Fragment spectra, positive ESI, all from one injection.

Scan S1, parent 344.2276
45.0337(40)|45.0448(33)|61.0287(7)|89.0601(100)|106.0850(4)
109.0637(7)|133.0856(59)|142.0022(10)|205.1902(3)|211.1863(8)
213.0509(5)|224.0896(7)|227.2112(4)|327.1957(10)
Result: Fragments with one fitting formula: 89.0601 C4H9O2+, 61.0287 C2H5O2+, 45.0337 C2H5O+. RT 140.3 min.

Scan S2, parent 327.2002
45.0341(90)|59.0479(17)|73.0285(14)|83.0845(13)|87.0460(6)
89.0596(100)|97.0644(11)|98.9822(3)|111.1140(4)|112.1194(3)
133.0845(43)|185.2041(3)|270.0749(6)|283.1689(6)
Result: [M+H]+ of C14H30O8, probably heptaethylene glycol, OCCOCCOCCOCCOCCOCCOCCO. RT 140.0 min.
Candidates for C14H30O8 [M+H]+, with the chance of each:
- heptaethylene glycol, OCCOCCOCCOCCOCCOCCOCCO (0.89)
- not listed (0.11)
Peak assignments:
- 45.0341 C2H5O+
- 59.0479 C3H7O+
- 73.0285 C3H5O2+
- 83.0845 C6H11+
- 89.0596 C4H9O2+ (piece *CCOCCO)
- 97.0644 C6H9O+

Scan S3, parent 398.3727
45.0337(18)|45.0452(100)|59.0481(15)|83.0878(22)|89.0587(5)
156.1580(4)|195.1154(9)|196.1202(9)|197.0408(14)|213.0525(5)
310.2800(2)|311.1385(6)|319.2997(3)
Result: Ranked ion formulas (unconfirmed): C23H48N3O2+ 0.39. Fragments with one fitting formula: 59.0481 C3H7O+, 45.0337 C2H5O+. RT 140.2 min.

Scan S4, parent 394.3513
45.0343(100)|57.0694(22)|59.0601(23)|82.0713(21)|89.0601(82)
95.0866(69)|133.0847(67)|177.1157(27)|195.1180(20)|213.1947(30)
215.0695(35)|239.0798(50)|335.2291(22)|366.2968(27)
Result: Ion formula probably C21H48NO5+. This spectrum alone may not be enough to confirm it. RT 140.6 min.
Peak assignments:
- 45.0343 C2H5O+
- 57.0694 C4H9+
- 95.0866 C7H11+

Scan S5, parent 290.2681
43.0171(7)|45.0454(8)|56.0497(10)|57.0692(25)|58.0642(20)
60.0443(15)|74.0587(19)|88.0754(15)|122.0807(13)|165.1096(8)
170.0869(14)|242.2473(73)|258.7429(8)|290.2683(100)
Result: Tentatively N,N-bis(2-hydroxyethyl)dodecan-1-amine oxide, CCCCCCCCCCCC[N+]([O-])(CCO)CCO or a related isomer (C16H35NO3, [M+H]+). RT 139.8 min.
Candidates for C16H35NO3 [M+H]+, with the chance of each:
- N,N-bis(2-hydroxyethyl)dodecan-1-amine oxide, CCCCCCCCCCCC[N+]([O-])(CCO)CCO (0.65)
- not listed (0.35)
Peak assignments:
- 43.0171 C2H3O+
- 56.0497 C3H6N+
- 57.0692 C4H9+
- 58.0642 C3H8N+
- 60.0443 C2H6NO+
- 88.0754 C4H10NO+
- 122.0807 C4H12NO3+
- 242.2473 C15H32NO+ loss of CH4O2
- 290.2683 C16H36NO3+ precursor

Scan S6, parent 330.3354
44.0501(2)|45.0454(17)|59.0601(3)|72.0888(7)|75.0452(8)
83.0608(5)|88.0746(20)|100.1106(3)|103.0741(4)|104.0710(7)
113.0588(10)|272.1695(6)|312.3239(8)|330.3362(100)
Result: Ion formula probably C20H44NO2+. RT 140.5 min.
Candidates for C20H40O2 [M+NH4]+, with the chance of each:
- eicosanoate, CCCCCCCCCCCCCCCCCCCC(=O)O (0.30)
- not listed (0.70)
Peak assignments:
- 44.0501 C2H6N+
- 75.0452 C3H7O2+
- 88.0746 C4H10NO+
- 103.0741 C5H11O2+
- 104.0710 C4H10NO2+
- 312.3239 C20H42NO+ loss of H2O
- 330.3362 C20H44NO2+ precursor

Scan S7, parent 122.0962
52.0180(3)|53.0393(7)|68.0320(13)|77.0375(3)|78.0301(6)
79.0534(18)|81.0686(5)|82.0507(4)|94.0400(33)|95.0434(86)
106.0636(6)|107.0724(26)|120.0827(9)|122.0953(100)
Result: C8H12N+; most likely C8H11N as [M+H]+. No structure assigned. RT 140.1 min.

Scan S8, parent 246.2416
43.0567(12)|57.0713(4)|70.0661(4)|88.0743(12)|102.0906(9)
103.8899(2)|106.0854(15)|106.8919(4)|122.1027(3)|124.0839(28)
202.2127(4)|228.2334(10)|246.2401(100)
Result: Fragments with one fitting formula: 106.0854 C4H12NO2+. RT 140.5 min.

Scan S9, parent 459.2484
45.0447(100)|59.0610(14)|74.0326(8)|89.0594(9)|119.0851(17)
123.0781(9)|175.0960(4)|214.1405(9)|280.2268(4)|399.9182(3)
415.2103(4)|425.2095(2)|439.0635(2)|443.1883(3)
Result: Ion formula probably C25H35N2O6+. This spectrum alone may not be enough to confirm it. RT 140.0 min.
Peak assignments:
- 59.0610 C2H7N2+
- 119.0851 C9H11+
- 175.0960 C8H15O4+

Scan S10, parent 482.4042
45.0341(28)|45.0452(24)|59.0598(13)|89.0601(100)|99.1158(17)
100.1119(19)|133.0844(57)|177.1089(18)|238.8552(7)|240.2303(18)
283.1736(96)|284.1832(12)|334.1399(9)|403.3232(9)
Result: Fragments with one fitting formula: 100.1119 C6H14N+, 99.1158 C7H15+, 89.0601 C4H9O2+, 59.0598 C2H7N2+, 45.0341 C2H5O+. RT 140.4 min.

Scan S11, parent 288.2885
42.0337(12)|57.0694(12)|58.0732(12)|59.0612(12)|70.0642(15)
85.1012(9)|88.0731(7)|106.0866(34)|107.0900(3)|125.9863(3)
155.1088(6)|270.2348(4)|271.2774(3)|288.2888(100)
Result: C17H38NO2+; most likely C17H37NO2 as [M+H]+. No structure assigned. RT 140.4 min.
Candidates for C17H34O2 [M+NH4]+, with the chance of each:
- Methyl hexadecanoate, CCCCCCCCCCCCCCCC(=O)OC (0.13)
- FA 17:0, CCCCCCCCCCCCCCCCC(=O)O (0.05)
- not listed (0.82)
Peak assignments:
- 42.0337 C2H4N+
- 57.0694 C4H9+
- 70.0642 C4H8N+
- 85.1012 C6H13+
- 106.0866 C4H12NO2+
- 288.2888 C17H38NO2+ precursor

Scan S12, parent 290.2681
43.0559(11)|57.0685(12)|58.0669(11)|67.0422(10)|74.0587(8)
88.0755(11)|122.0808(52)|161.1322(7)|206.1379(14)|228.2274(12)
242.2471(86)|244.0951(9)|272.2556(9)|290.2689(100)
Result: The ion is C16H36NO3+. This scan alone may not settle the call. RT 140.4 min.
Candidates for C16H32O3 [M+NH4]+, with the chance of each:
- hydroxyhexadecanoate, CCCCCCCCCCCCCCC(O)C(=O)O (0.11)
- not listed (0.89)
Peak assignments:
- 74.0587 C3H8NO+
- 88.0755 C4H10NO+
- 122.0808 C4H12NO3+
- 242.2471 C15H32NO+ loss of CH4O2
- 290.2689 C16H36NO3+ precursor

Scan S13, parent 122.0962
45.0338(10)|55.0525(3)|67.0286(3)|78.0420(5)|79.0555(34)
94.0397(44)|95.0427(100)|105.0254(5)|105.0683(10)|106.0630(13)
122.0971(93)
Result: The ion is C8H12N+. This scan alone may not settle the call. RT 140.7 min.

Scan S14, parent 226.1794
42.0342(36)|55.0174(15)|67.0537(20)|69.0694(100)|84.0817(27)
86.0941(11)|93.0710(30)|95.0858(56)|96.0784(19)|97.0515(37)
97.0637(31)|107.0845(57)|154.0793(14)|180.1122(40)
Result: C13H24NO2+; most likely C13H23NO2 as [M+H]+. No structure assigned. RT 140.3 min.
Peak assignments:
- 42.0342 C2H4N+
- 55.0174 C3H3O+
- 67.0537 C5H7+
- 69.0694 C5H9+
- 84.0817 C5H10N+
- 93.0710 C7H9+
- 95.0858 C7H11+
- 97.0637 C6H9O+
- 107.0845 C8H11+

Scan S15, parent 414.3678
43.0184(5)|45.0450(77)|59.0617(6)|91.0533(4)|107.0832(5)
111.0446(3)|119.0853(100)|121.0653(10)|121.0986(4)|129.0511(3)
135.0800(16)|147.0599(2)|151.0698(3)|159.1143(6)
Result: Ranked ion formulas (unconfirmed): C23H48N3O3+ 0.55. The first would be C23H47N3O3 as [M+H]+. If C23H48N3O3+: peaks explained: 135.0800 C9H11O+, 121.0653 C8H9O+, 119.0853 C9H11+, 91.0533 C7H7+, 43.0184 C2H3O+. RT 140.2 min.

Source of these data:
Organism: Homo sapiens
Mass spectrometer: 6545 Q-TOF LC/MS
Study: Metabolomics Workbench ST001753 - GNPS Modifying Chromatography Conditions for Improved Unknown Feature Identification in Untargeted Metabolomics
